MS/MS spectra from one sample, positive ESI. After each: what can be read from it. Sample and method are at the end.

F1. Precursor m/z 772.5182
95.0807:16
107.0839:13 [C8H11+]
109.0975:16
119.0839:11 [C9H11+]
180.1384:17 [C11H18NO+]
184.0757:38 [C12H10NO+]
261.2166:16
263.2363:11 [C18H31O+]
306.2796:11 [C20H36NO+]
317.2480:18 [C21H33O2+]
320.2651:10
335.2596:11 [C21H35O3+]
337.2733:27 [C21H37O3+]
338.2749:10
392.1815:16
597.4866:100
598.4839:62
599.4935:11
What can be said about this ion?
Probably PS 35:3, C41H74NO10P, as [M+H]+. (p = 0.82). Retention 7.4 min.

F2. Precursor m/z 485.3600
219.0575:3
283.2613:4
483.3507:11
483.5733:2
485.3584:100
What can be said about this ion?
Ion formula probably C29H50NaO4+. Another ion of the same compound would help confirm this. Retention 8.1 min.

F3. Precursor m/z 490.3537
120.0825:6 [C8H10N+]
161.1295:18
163.1139:8
245.1017:7
246.0208:7
255.2108:14 [C19H27+]
273.2237:71 [C19H29O+]
285.1736:7
383.2964:23 [C26H39O2+]
412.3258:22 [C27H42NO2+ loss of C2H6O3]
413.3191:10
414.3352:15 [C27H44NO2+ loss of C2H4O3]
415.3282:6
430.3308:100 [C27H44NO3+ loss of C2H4O2]
431.3382:35
472.3399:14 [C29H46NO4+ loss of H2O]
487.2450:7
490.3508:35 [C29H48NO5+ (precursor)]
Annotation?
C29H48NO5+; most likely C29H47NO5 as [M+H]+. No structure assigned. Likely class: Steroids and steroid derivatives. (p = 0.89). Retention 2.7 min.
Chance of each structure for C29H47NO5 [M+H]+: CC(=O)OC1CC(CO)CNC12OC1CC3C4CCC5CC(O)CCC5(C)C4CCC3(C)C1C2C (in silico), p=0.15; CC(=O)OC1CCC2(C)C(CCC3C2CCC2(C)C3CC3OC4(NCC(CO)CC4O)C(C)C32)C1 (in silico), p=0.03; other, p=0.82

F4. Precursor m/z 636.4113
107.0849:12 [C8H11+]
140.1091:8
145.1008:10 [C11H13+]
147.1179:9 [C11H15+]
161.1307:13 [C12H17+]
255.2119:28 [C19H27+]
256.2157:12
435.2778:37 [C25H39O6+]
457.1992:9
527.7464:8
547.3655:18 [C32H51O7+ loss of C3H7NO2]
558.3718:11
576.3917:100 [C33H54NO7+ loss of C2H4O2]
577.3912:42
609.2880:8
618.4026:21 [C35H56NO8+ loss of H2O]
619.3970:10
636.4075:30 [C35H58NO9+ (precursor)]
What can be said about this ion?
Ion formula probably C35H58NO9+. (p = 0.54). Retention 2.7 min.

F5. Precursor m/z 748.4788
111.0429:6 [C6H7O2+]
137.0603:46 [C8H9O2+]
221.1923:6 [C15H25O+]
231.1723:14 [C16H23O+]
249.1859:23 [C16H25O2+]
250.1933:6
277.1819:100 [C17H25O3+]
278.1892:19
282.2841:6
295.1900:9 [C17H27O4+]
313.2761:23 [C19H37O3+]
320.2254:13
321.2239:5
351.2170:20 [C20H31O5+]
575.5027:6 [C37H67O4+]
589.4429:54
590.4480:30
637.4179:6
Best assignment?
Ion formula probably C38H71NO11P+. (p = 0.59). Retention 6.6 min.

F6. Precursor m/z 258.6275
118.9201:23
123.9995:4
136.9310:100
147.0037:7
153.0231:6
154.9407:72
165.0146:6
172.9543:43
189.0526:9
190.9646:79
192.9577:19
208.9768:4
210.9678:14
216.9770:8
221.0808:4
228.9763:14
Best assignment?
Likely inorganic or metal-containing ion. (p = 0.80). Retention 4.9 min.

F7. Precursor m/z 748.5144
91.0511:12
95.0823:12
184.0759:17 [C12H10NO+]
243.2122:9 [C18H27+]
264.1351:13 [C11H23NO4P+]
313.2755:21 [C19H37O3+]
337.2708:10 [C21H37O3+]
467.3710:10 [C28H51O5+]
479.3654:11 [C29H52O3P+]
565.3849:15 [C29H58O8P+]
573.4847:72
574.4864:37 [C36H64NO4+]
575.4999:100
576.5043:28
577.5131:11
578.5087:9
597.4892:11 [C32H70O7P+]
635.4548:9
What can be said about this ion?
C39H75NO10P+; most likely C39H74NO10P as [M+H]+. No structure assigned. This scan alone may not settle the call. (p = 0.72). Retention 8.0 min.

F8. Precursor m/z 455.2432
147.0461:1
257.2529:1
282.2865:2
289.1645:1
291.1943:29
292.1984:8
307.1559:2 [C17H23O5+]
309.2114:1
313.2723:12
314.2793:3
322.1778:1
323.2619:1
325.1807:2
437.1999:1
455.2406:100 [C25H36NaO6+ (precursor)]
Identity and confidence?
C25H36NaO6+; most likely C25H36O6 as [M+Na]+. No structure assigned. Another ion of the same compound would help confirm this. (p = 0.81). Retention 5.1 min.

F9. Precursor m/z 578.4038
114.0904:1 [C6H12NO+]
124.1147:1
126.1283:1 [C8H16N+]
145.0513:1 [C6H9O4+]
145.0997:2 [C11H13+]
147.1189:3
159.1152:1 [C12H15+]
161.1339:4 [C12H17+]
255.2132:14 [C19H27+]
256.2174:3
273.2211:2 [C19H29O+]
435.2719:3 [C25H39O6+]
436.2791:1
437.2785:1
560.3935:8 [C33H54NO6+ loss of H2O]
561.3990:2
576.3981:1
578.4044:100
What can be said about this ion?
Likely CC1CCC2(NC1)OC1CC3C4CCC5CC(OC6OC(CO)C(O)C(O)C6O)CCC5(C)C4CCC3(C)C1C2C or a close isomer (C33H55NO7, [M+H]+). Likely class: Steroids and steroid derivatives. (p = 0.71). Retention 3.3 min.
Chance of each structure for C33H55NO7 [M+H]+: CC1CCC2(NC1)OC1CC3C4CCC5CC(OC6OC(CO)C(O)C(O)C6O)CCC5(C)C4CCC3(C)C1C2C, p=0.71; other, p=0.29

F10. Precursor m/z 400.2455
95.0585:21
96.0578:7
112.0873:22 [C5H10N3+]
113.0862:10
120.0727:5
147.1199:7
189.1604:6 [C9H21N2O2+]
220.1734:8
230.2024:6
238.1931:100 [C13H24N3O+]
239.2011:23 [C15H27O2+]
240.0605:7
343.0266:5
381.0754:5
Which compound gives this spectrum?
C19H34N3O6+; most likely C19H33N3O6 as [M+H]+. No structure assigned. (p = 0.88). Retention 2.4 min.
Chance of each structure for C19H33N3O6 [M+H]+: CCCCCCCC(=O)NCCc1cncn1C1OC(CO)C(O)C(O)C1O (in silico), p=0.18; other, p=0.82

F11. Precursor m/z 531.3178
112.1155:5
123.0409:3
165.0581:10
177.0585:3
188.0703:3
222.1163:89
223.1190:16
293.1870:100
294.1906:25
367.2689:4 [C19H35N4O3+ from *NCCCNCCCCNCCCNC(=O)CCc1ccc(O)c(O)c1]
531.3180:49 [C28H43N4O6+ (precursor)]
What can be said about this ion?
[M+H]+ of C28H42N4O6, probably Kukoamine A, O=C(CCc1ccc(O)c(O)c1)NCCCNCCCCNCCCNC(=O)CCc1ccc(O)c(O)c1. Likely class: Phenols. (p = 0.81). Retention 1.5 min.
Chance of each structure for C28H42N4O6 [M+H]+: Kukoamine A, O=C(CCc1ccc(O)c(O)c1)NCCCNCCCCNCCCNC(=O)CCc1ccc(O)c(O)c1, p=0.81; Kukoamine B, NCCCN(CCCCNCCCNC(=O)CCc1ccc(O)c(O)c1)C(=O)CCc1ccc(O)c(O)c1, p=0.14; other, p=0.05

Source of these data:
Species: Solanum lycopersicum
Acquired on: micrOTOF-Q II
Sample metadata: extract: ethyl acetate:methanol:water 2:2:1; material: fruit
Title: 3D Nightshades MTQ
Keywords: Plant, Metabolomics, Untargeted Metabolomics, GNPS, Nightshade
